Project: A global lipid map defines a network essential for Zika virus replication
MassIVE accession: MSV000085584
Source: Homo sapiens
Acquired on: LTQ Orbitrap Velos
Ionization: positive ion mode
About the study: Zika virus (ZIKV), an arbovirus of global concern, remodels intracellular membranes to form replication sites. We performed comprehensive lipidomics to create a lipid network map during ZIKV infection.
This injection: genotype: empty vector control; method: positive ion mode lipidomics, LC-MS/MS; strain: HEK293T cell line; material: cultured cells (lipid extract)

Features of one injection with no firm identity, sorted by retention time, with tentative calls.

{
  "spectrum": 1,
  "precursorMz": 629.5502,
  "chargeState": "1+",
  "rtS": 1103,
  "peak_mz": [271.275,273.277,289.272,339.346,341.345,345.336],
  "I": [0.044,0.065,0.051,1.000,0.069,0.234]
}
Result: Ion formula probably C41H73O4+. Some main peaks are unassigned, so the spectrum may be mixed.

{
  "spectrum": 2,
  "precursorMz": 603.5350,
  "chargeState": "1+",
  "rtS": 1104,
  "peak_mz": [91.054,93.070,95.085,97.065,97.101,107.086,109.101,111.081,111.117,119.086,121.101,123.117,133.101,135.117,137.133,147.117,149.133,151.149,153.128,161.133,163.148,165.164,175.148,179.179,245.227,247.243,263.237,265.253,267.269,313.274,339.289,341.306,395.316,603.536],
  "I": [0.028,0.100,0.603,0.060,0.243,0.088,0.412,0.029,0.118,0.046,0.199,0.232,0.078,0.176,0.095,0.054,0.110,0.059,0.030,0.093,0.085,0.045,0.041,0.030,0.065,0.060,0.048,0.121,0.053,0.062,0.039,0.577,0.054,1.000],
  "ion": ["C7H7+","C7H9+","C7H11+","C6H9O+","C7H13+","C8H11+","C8H13+","C7H11O+","C8H15+","C9H11+","C9H13+","C9H15+","C10H13+","C10H15+","C10H17+","C11H15+","C11H17+","C11H19+","C10H17O+","C12H17+","C12H19+","C12H21+","C13H19+","C13H23+","C18H29+","C18H31+","C18H31O+","C18H33O+","C18H35O+","C19H37O3+","C21H39O3+","C21H41O3+","C24H43O4+","C39H71O4+ (precursor)"]
}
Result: Ion C39H71O4+, likely [M+H-H2O]+ of C39H72O5; structure open. Confidence 0.89.

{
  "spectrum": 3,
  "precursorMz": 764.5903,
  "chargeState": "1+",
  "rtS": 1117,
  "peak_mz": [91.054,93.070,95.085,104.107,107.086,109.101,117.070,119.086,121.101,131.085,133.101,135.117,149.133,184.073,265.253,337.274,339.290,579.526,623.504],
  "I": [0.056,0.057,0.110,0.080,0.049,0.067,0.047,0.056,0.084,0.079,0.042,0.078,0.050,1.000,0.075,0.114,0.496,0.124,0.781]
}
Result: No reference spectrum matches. Formula: undetermined. Small ions: 149.133 C11H17+, 135.117 C10H15+, 131.085 C10H11+, 121.101 C9H13+, 119.086 C9H11+, 109.101 C8H13+, 104.107 C5H14NO+, 95.085 C7H11+, 93.070 C7H9+, 91.054 C7H7+.

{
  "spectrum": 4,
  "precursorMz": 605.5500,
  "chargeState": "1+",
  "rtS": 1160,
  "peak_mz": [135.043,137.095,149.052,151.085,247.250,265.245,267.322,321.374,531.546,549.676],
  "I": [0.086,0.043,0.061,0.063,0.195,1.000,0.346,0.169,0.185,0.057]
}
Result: Composition C39H73O4+; not identified further. A better scan would help confirm this. Some main peaks are unassigned, so the spectrum may be mixed.

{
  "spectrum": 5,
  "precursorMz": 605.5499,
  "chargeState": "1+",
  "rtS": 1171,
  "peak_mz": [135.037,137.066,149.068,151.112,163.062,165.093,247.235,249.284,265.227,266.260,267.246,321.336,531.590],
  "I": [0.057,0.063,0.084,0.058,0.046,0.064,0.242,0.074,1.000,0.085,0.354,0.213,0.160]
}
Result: Composition C39H73O4+; not identified further. A better scan would help confirm this. Some main peaks are unassigned, so the spectrum may be mixed.

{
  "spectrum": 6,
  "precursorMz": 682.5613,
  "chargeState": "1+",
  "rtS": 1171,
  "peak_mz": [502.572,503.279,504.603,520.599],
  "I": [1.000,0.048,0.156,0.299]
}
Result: Reads as inorganic or metal-containing ion. Confidence 0.80.

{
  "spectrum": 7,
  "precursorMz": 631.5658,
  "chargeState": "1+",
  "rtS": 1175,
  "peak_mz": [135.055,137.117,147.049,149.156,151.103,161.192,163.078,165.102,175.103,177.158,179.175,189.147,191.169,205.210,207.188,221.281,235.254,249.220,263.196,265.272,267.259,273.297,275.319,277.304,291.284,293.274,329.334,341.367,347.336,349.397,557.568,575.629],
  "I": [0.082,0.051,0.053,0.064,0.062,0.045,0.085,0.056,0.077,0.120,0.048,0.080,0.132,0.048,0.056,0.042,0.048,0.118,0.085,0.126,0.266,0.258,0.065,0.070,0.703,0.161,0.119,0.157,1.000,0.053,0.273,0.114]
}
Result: Ion formula probably C41H75O4+. Some main peaks are unassigned, so the spectrum may be mixed.

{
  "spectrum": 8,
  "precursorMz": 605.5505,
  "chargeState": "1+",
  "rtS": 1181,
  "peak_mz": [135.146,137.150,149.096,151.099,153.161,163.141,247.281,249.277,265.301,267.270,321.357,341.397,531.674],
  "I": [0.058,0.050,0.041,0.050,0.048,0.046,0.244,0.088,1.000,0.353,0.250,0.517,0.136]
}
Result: Composition C39H73O4+; not identified further. A better scan would help confirm this.

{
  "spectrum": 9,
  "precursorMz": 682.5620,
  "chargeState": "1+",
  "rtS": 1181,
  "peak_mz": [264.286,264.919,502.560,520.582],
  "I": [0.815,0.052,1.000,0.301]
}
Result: Composition C40H76NO7+; not identified further. A better scan would help confirm this.

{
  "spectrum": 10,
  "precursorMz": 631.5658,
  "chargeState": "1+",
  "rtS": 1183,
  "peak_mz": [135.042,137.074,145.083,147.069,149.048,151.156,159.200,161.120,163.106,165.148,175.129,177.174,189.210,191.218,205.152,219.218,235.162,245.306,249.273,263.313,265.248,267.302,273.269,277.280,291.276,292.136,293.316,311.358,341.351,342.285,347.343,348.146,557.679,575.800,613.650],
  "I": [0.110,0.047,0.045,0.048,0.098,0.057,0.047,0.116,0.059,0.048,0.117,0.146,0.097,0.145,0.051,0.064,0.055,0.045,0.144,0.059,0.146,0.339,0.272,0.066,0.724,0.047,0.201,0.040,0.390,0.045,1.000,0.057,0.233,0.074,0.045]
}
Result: Composition C41H75O4+; not identified further. A better scan would help confirm this. Some main peaks are unassigned, so the spectrum may be mixed.

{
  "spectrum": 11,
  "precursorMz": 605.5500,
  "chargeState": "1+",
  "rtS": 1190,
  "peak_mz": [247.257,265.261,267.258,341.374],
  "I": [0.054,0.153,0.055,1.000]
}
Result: Composition C39H73O4+; not identified further. A better scan would help confirm this.

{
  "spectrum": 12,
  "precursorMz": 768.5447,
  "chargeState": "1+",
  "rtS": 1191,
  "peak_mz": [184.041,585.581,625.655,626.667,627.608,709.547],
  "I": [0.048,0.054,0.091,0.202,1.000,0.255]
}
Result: Composition C43H77NO8P+; not identified further. The selected precursor is its M+2 isotope peak.

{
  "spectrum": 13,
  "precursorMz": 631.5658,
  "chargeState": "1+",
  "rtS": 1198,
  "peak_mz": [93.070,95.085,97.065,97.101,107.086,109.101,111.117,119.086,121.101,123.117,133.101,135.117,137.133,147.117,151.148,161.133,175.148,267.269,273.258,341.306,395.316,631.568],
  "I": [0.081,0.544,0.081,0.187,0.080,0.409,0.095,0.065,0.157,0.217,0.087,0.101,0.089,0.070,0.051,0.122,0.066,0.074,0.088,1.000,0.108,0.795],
  "ion": ["C7H9+","C7H11+","C6H9O+","C7H13+","C8H11+","C8H13+","C8H15+","C9H11+","C9H13+","C9H15+","C10H13+","C10H15+","C10H17+","C11H15+","C11H19+","C12H17+","C13H19+","C18H35O+","C20H33+","C21H41O3+","C24H43O4+","C41H75O4+ (precursor)"]
}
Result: Ion C41H75O4+, likely [M+H-H2O]+ of C41H76O5; structure open. Likely class: Glycerolipids. Confidence 0.91.

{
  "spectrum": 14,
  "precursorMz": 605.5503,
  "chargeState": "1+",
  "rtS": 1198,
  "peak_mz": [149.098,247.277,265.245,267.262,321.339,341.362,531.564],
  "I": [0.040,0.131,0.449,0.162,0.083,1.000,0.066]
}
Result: Composition C39H73O4+; not identified further. A better scan would help confirm this.

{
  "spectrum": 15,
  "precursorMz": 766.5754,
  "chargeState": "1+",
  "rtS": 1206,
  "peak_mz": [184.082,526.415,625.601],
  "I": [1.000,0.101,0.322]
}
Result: Ion formula probably C44H81NO7P+.
